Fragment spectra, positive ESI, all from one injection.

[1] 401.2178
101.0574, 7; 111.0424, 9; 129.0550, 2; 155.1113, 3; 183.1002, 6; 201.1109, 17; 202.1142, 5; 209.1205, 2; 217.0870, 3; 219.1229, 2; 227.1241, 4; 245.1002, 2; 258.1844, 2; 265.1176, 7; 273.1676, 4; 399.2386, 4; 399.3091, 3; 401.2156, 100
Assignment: Tentative composition C20H33O8+. tR 280 s.

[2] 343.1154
105.0319, 14 [C7H5O+]; 117.0685, 2 [C9H9+]; 122.0749, 2; 157.0836, 3 [C8H13O3+]; 163.0742, 34 [C10H11O2+]; 164.0759, 4; 165.0820, 2; 175.0445, 2; 177.0894, 7 [C11H13O2+]; 235.0595, 2 [C12H11O5+]; 248.1336, 2; 289.1816, 3; 299.0789, 3; 309.2045, 2; 327.0735, 2; 341.1585, 3; 341.1953, 6; 343.1135, 100 [precursor]
Assignment: Tentative composition C19H19O6+. This scan alone may not settle the call. tR 282 s.

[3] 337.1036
105.0330, 16 [C7H5O+]; 123.0831, 3; 169.9658, 3; 177.0897, 53; 178.0935, 3; 199.0942, 5; 201.1090, 6; 237.0712, 4 [C10H14NaO5+]; 239.1112, 3; 247.0931, 3; 270.0709, 3; 296.0234, 3; 297.0471, 3; 321.1289, 5; 325.6803, 3; 335.1848, 4; 335.2158, 15; 337.1029, 100 [precursor]
Assignment: Tentative composition C18H18NaO5+. tR 283 s.
Structure candidates for C18H18O5 [M+Na]+, most likely first: 4-(4-butoxybenzoyl)oxybenzoic acid, CCCCOc1ccc(C(=O)Oc2ccc(C(=O)O)cc2)cc1 (in silico), p=0.10 | not listed, p=0.90

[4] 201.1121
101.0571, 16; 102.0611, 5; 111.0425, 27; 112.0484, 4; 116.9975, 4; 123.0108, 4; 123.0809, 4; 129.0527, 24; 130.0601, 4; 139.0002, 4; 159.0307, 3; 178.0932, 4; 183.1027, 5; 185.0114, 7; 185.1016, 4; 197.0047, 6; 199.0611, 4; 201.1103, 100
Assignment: Tentative composition C10H17O4+. tR 285 s.

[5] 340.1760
105.0320, 28 [C7H5O+]; 123.0423, 4 [C7H7O2+]; 163.0733, 25 [C10H11O2+]; 177.0895, 100 [C11H13O2+]; 178.0930, 12; 195.0998, 5 [C11H15O3+]; 201.1081, 19; 338.1075, 13
Assignment: Likely formula C17H22O6 ([M+NH4]+, ion C17H26NO6+). tR 286 s.

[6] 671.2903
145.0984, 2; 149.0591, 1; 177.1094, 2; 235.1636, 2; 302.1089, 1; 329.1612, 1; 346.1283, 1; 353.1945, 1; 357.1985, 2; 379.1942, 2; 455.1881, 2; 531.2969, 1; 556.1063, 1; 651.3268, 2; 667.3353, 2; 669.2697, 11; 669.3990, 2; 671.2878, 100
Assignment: Tentative composition C30H48NaO15+. Another ion of the same compound would help confirm this. tR 287 s.

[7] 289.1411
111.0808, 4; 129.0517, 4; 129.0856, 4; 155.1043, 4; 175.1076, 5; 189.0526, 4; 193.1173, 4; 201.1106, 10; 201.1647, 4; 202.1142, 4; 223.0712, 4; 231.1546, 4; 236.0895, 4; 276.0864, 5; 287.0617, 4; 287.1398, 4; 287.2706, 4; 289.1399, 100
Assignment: Tentative composition C15H22NaO4+. Another ion of the same compound would help confirm this. tR 287 s.

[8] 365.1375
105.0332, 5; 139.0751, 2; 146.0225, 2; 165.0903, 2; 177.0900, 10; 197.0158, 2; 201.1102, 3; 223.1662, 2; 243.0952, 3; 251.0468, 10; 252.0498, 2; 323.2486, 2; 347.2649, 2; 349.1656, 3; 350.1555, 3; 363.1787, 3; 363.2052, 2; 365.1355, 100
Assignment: The ion is C20H22NaO5+. Another ion of the same compound would help confirm this. tR 288 s.

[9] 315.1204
96.0498, 4; 105.0323, 51 [C7H5O+ benzoyl]; 106.0352, 4; 107.0495, 5 [C7H7O+]; 133.1010, 6 [C10H13+]; 139.0791, 5; 139.1080, 5; 140.9761, 4; 149.0585, 69 [C9H9O2+]; 150.0617, 11; 177.0909, 32 [C11H13O2+]; 178.0938, 4; 227.0890, 4 [C11H15O5+ loss of C7H4]; 268.0783, 5; 279.2331, 5; 288.1238, 5; 313.1584, 14; 315.1181, 100 [precursor]
Assignment: Likely Diethylene glycol dibenzoate, O=C(OCCOCCOC(=O)c1ccccc1)c1ccccc1 (C18H18O5, [M+H]+). Class: Benzene and substituted derivatives. tR 291 s.
Structure candidates for C18H18O5 [M+H]+, most likely first: Diethylene glycol dibenzoate, O=C(OCCOCCOC(=O)c1ccccc1)c1ccccc1, p=0.81 | not listed, p=0.19

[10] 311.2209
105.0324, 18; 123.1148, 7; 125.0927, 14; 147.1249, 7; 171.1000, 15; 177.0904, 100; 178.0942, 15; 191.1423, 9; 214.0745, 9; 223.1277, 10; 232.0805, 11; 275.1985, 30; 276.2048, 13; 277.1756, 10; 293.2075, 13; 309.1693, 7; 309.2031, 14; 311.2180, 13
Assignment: Tentative composition C18H31O4+. This scan alone may not settle the call. Some main peaks are unassigned, so the spectrum may be mixed. tR 291 s.

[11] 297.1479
99.0788, 11 [C6H11O+]; 105.0310, 11 [C7H5O+]; 107.0473, 16 [C7H7O+]; 109.0992, 7 [C8H13+]; 123.0440, 12 [C7H7O2+]; 128.0600, 7; 129.0714, 11; 133.0631, 11 [C9H9O+]; 163.0713, 8; 177.0904, 48 [C11H13O2+]; 199.0741, 14 [C13H11O2+ loss of C6H10O]; 237.0904, 11 [C16H13O2+ loss of C3H8O]; 239.1092, 7; 257.2450, 13; 261.2168, 12; 279.1328, 25; 295.1783, 7; 297.1466, 100 [precursor]
Assignment: Tentative composition C19H21O3+. tR 293 s.

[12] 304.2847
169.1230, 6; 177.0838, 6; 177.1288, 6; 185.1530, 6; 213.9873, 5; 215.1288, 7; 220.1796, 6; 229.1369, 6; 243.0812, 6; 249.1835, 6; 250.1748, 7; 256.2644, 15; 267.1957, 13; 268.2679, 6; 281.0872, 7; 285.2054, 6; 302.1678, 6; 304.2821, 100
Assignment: Tentative composition C17H38NO3+. tR 293 s.

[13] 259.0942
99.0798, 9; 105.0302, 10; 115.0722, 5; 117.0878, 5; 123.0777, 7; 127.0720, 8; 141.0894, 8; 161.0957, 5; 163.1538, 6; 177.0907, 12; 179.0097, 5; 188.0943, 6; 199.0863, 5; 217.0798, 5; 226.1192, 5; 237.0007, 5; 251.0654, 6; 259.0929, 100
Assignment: The ion is C13H16NaO4+. Another ion of the same compound would help confirm this. tR 296 s.

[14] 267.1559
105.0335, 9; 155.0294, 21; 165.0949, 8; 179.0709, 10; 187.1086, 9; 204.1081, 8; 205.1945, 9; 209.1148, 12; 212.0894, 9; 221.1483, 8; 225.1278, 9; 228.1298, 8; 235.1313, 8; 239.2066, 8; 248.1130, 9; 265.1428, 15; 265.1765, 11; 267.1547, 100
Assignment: Tentative composition C15H23O4+. This scan alone may not settle the call. tR 297 s.

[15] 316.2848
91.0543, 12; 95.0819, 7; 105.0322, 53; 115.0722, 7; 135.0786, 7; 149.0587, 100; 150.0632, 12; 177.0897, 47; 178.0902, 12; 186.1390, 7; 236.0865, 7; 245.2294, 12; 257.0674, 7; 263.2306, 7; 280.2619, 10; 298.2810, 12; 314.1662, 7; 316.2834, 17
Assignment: Tentative composition C18H38NO3+. This scan alone may not settle the call. tR 298 s.

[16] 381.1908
105.0334, 44 [C7H5O+]; 105.0730, 7; 133.1009, 6 [C10H13+]; 135.0231, 7; 143.0848, 6 [C11H11+]; 143.1049, 10 [C8H15O2+]; 146.0850, 6; 163.0735, 100 [C10H11O2+]; 164.0779, 12; 177.0902, 11 [C11H13O2+]; 179.0975, 7; 183.1026, 7 [C10H15O3+]; 191.1084, 6; 202.1133, 6; 211.1321, 7 [C12H19O3+]; 231.0790, 7; 259.1511, 11 [C13H23O5+]; 291.1826, 8
Assignment: Tentative composition C20H29O7+. Another ion of the same compound would help confirm this. tR 299 s.

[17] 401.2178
101.0588, 6 [C5H9O2+]; 105.0318, 6 [C7H5O+]; 111.0424, 12 [C6H7O2+]; 129.0528, 27 [C6H9O3+]; 147.0655, 6 [C6H11O4+]; 163.0742, 10 [C10H11O2+]; 164.0802, 4; 183.0995, 11 [C10H15O3+]; 201.1110, 100 [C10H17O4+]; 202.1133, 8; 255.1557, 8 [C14H23O4+]; 311.1477, 6 [C16H23O6+ loss of C4H10O2]; 329.1576, 9 [C16H25O7+ loss of C4H8O]; 330.1668, 5; 399.2335, 4; 401.2165, 28 [precursor]
Assignment: Tentative composition C20H33O8+. This scan alone may not settle the call. tR 300 s.

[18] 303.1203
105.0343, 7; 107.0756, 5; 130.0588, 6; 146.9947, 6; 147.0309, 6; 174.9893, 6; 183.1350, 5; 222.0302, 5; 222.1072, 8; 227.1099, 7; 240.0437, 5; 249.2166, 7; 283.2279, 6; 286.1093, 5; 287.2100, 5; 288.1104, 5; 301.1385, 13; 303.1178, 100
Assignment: Tentative composition C15H20NaO5+. Another ion of the same compound would help confirm this. tR 300 s.

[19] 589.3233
125.0942, 13 [C8H13O+]; 139.0744, 13 [C8H11O2+]; 213.1094, 22 [C11H17O4+]; 227.1268, 65 [C12H19O4+]; 228.1330, 14; 279.1356, 18 [C19H19O2+]; 383.2055, 49 [C20H31O7+]; 397.2165, 25 [C21H33O7+]; 401.2178, 100 [C20H33O8+]; 402.2125, 26; 403.2179, 15 [C16H35O11+]; 415.2302, 51 [C21H35O8+]; 416.2411, 15; 535.2946, 21; 553.2997, 53 [C29H45O10+ loss of 2 H2O]; 554.3069, 25; 571.3101, 92 [C29H47O11+ loss of H2O]; 572.3074, 19
Assignment: Tentative composition C29H49O12+. tR 301 s.

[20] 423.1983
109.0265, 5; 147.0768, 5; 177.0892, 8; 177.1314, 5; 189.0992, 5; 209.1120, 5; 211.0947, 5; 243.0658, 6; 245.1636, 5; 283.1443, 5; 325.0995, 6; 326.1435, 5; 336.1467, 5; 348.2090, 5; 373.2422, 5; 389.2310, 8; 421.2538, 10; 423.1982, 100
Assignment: Tentative composition C20H32NaO8+. Another ion of the same compound would help confirm this. tR 301 s.

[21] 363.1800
105.0327, 26 [C7H5O+]; 106.0347, 30; 123.0421, 10 [C7H7O2+]; 149.0178, 14; 163.0746, 64 [C10H11O2+]; 164.0782, 45; 169.0860, 23 [C9H13O3+]; 177.0913, 100 [C11H13O2+]; 178.0901, 10; 187.1440, 12; 192.0249, 10; 195.1050, 11; 243.0962, 18; 266.2002, 10; 272.2448, 12; 344.2691, 11; 361.2298, 12; 363.1770, 85 [precursor]
Assignment: Tentative composition C20H27O6+. tR 301 s.

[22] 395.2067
105.0319, 39 [C7H5O+]; 106.0351, 5; 111.0420, 6 [C6H7O2+]; 123.0413, 11; 129.0533, 14 [C6H9O3+]; 155.0816, 6; 156.0809, 4; 177.0896, 100 [C11H13O2+]; 178.0919, 20; 201.1094, 10 [C10H17O4+]; 234.1081, 5; 273.1677, 23 [C14H25O5+]; 274.1668, 10; 301.1077, 4; 318.2566, 5; 377.2016, 6; 393.2246, 10; 395.2059, 8 [precursor]
Assignment: Tentative composition C21H31O7+. tR 307 s.

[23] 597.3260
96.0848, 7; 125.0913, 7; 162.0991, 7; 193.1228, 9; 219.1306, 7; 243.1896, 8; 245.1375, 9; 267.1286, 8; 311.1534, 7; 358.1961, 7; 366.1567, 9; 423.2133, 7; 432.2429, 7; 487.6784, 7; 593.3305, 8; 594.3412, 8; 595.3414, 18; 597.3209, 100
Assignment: The ion is C29H50NaO11+. Another ion of the same compound would help confirm this. tR 307 s.

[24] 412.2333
105.0329, 33 [C7H5O+]; 109.1012, 5 [C8H13+]; 111.0416, 7 [C6H7O2+]; 123.0435, 6 [C7H7O2+]; 129.0518, 8; 131.0856, 5 [C10H11+]; 177.0895, 100 [C11H13O2+]; 178.0927, 21; 201.1088, 10 [C10H17O4+]; 217.0799, 12; 218.0836, 5; 226.0804, 7; 273.0243, 6; 273.1663, 24 [C14H25O5+]; 305.1333, 7; 395.2034, 13 [C21H31O7+ loss of NH3]; 397.2262, 7; 409.2466, 5
Assignment: Likely formula C21H30O7 ([M+NH4]+, ion C21H34NO7+). This scan alone may not settle the call. tR 307 s.

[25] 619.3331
101.0582, 15 [C5H9O2+]; 111.0428, 26 [C6H7O2+]; 129.0534, 14 [C6H9O3+]; 183.1006, 7 [C10H15O3+]; 201.1107, 68 [C10H17O4+]; 202.1140, 13; 273.1684, 43 [C14H25O5+]; 274.1712, 9; 401.2158, 89 [C20H33O8+]; 402.2209, 16; 473.2745, 20 [C24H41O9+]; 474.2746, 10; 529.2631, 16 [C26H41O11+ loss of C4H10O2]; 530.2642, 5; 601.3204, 100 [C30H49O12+ loss of H2O]; 602.3218, 21; 603.3257, 6
Assignment: Likely formula C30H50O13 ([M+H]+, ion C30H51O13+). tR 308 s.

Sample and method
Organism or sample type: Homo sapiens
Mass spectrometer: maXis
Material: skin swab
Data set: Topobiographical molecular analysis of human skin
